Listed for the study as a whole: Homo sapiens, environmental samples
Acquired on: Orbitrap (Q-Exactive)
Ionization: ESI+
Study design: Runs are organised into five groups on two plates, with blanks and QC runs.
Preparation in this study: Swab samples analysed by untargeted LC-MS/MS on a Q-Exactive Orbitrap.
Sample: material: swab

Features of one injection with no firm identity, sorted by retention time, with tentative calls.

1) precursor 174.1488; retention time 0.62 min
**dominant, > 50 %** 174.1489 [precursor] 100.1125 [C6H14N+ (C3H6O2 lost)]
**intermediate, 10–50 %** 128.1435 [C8H18N+ (CH2O2 lost)] 125.0027 87.0446 [C4H7O2+ (C5H13N lost)] 101.1158 118.0865 [C5H12NO2+ (C4H8 lost)] 129.1481
**minor, ≤ 10 %** 106.9934 123.1184 151.9399 158.0045 156.1041 97.0086 126.9567 113.9652 147.0818 85.0658 144.9673 101.1108 81.0708 115.0403
C9H20NO2+; most likely C9H19NO2 as [M+H]+. No structure assigned.

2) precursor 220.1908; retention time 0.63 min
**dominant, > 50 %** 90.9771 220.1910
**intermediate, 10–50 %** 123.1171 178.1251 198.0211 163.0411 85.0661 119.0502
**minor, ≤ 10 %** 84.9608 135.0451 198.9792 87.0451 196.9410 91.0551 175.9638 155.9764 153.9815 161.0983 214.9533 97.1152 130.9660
Ion formula C11H26NO3+; adduct and structure open. A better scan would help confirm this. Much of the strong signal is not assigned to this ion.

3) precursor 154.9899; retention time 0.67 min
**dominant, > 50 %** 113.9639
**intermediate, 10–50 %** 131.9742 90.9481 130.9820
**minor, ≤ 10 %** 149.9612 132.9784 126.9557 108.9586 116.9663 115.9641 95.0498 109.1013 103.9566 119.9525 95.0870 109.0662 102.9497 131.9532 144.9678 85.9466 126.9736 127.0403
Likely inorganic or metal-containing ion.

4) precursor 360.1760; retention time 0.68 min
**dominant, > 50 %** 102.0917 [C5H12NO+]
**intermediate, 10–50 %** 260.1157 [C14H16N2O3+•] 123.1178 [C9H15+]
**minor, ≤ 10 %** 232.9316 81.0708 [C6H9+] 250.9433 243.8544
Best ion formula, uncertain: C15H26N3O7+. Another ion of the same compound would help confirm this.

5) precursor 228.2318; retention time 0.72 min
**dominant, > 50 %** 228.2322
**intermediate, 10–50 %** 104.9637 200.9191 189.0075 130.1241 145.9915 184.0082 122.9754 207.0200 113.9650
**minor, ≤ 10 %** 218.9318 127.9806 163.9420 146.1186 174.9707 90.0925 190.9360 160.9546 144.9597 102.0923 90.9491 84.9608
Best ion formula, uncertain: C14H30NO+. A better scan would help confirm this. Much of the strong signal is not assigned to this ion.

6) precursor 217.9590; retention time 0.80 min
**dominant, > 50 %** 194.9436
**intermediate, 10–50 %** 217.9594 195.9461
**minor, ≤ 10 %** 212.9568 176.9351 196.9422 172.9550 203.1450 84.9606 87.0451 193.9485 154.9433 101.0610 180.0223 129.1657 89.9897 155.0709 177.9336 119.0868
Likely inorganic or metal-containing ion.

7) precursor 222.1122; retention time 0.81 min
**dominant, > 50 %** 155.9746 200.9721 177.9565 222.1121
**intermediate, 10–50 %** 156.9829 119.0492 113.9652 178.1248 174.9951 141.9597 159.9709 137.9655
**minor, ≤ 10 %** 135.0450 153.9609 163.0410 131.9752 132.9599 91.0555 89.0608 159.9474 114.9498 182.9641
Ion formula C12H16NO3+; adduct and structure open. A better scan would help confirm this. Much of the strong signal is not assigned to this ion.

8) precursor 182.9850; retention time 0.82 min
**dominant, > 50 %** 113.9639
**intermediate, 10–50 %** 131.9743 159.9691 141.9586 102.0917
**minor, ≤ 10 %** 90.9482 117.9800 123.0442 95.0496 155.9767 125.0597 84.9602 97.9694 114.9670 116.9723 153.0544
Likely inorganic or metal-containing ion.

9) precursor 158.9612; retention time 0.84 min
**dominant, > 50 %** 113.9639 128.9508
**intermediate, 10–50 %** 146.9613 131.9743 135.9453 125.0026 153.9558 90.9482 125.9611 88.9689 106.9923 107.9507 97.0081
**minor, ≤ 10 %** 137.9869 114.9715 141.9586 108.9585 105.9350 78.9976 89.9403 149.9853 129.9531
Likely inorganic or metal-containing ion.

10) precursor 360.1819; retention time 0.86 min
**dominant, > 50 %** 102.0917 [C5H12NO+]
**intermediate, 10–50 %** 260.1169 123.1181 [C9H15+] 220.0856
**minor, ≤ 10 %** 81.0709 [C6H9+] 203.0557 232.9305 250.9418 206.0847 321.0968 222.9570 247.0025 158.0376 84.0820
Best ion formula, uncertain: C20H26NO5+. A better scan would help confirm this.
Ranked candidates for C20H25NO5 [M+H]+: CCCCC(NCc1c(O)ccc2c3c(c(=O)oc12)CCCC3)C(=O)O (13%); CC(C)CC(NCc1c(O)ccc2c3c(c(=O)oc12)CCCC3)C(=O)O (6%); CCC(C)C(NCc1c(O)ccc2c3c(c(=O)oc12)CCCC3)C(=O)O (3%); none of these (78%)

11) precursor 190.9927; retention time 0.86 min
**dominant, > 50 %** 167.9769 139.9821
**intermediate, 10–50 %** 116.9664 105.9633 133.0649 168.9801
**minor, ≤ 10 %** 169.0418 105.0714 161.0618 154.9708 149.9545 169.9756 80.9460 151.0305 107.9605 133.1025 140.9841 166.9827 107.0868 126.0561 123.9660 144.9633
Likely inorganic or metal-containing ion.

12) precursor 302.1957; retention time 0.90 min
**dominant, > 50 %** 102.0917 [C5H12NO+] 302.1959 [precursor]
**intermediate, 10–50 %** 123.1170 [C9H15+ (C6H13NO5 lost)]
**minor, ≤ 10 %** 103.0950 81.0704 [C6H9+] 128.1071 84.0813 124.1202
[M+H]+ of C15H27NO5; best candidate, uncertain: CC1(C)CC(OC(=O)CCC(=O)O)CC(C)(C)N1CCO.
Ranked candidates for C15H27NO5 [M+H]+: CC1(C)CC(OC(=O)CCC(=O)O)CC(C)(C)N1CCO (66%); CC1(C)CC(O)CC(C)(C)N1CCOC(=O)CCC(=O)O (5%); CCON1C(C)(C)CC(OC(=O)CCC(=O)O)CC1(C)C (4%); CC(O)N1C(C)(C)CC(OC(=O)CCC(=O)O)CC1(C)C (3%); none of these (22%)

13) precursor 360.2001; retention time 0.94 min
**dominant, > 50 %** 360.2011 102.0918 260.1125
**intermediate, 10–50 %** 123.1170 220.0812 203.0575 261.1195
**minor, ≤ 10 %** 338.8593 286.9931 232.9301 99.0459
Best ion formula, uncertain: C17H30NO7+. A better scan would help confirm this.

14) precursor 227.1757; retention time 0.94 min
**dominant, > 50 %** 227.1754 [precursor]
**intermediate, 10–50 %** 209.1654 [C12H21N2O+ (H2O lost)] 96.0813 [C6H10N+ (C6H13NO2 lost)] 114.0916 [C6H12NO+ (C6H11NO lost)]
**minor, ≤ 10 %** 200.9187 218.9323 90.9780 146.1193 205.0414 210.1713 113.1087 163.9411 109.1024 [C8H13+ (C4H10N2O2 lost)] 203.9399 123.0817 [C8H11O+ (C4H12N2O lost)] 187.0296 190.9357 208.9462 84.9608 185.9286 97.0664 186.9586
Best ion formula, uncertain: C12H23N2O2+.

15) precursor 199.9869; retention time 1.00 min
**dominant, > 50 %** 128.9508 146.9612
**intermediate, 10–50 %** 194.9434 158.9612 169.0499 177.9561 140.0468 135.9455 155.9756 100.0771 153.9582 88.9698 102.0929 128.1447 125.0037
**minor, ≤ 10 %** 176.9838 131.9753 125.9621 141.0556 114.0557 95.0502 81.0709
Likely inorganic or metal-containing ion.
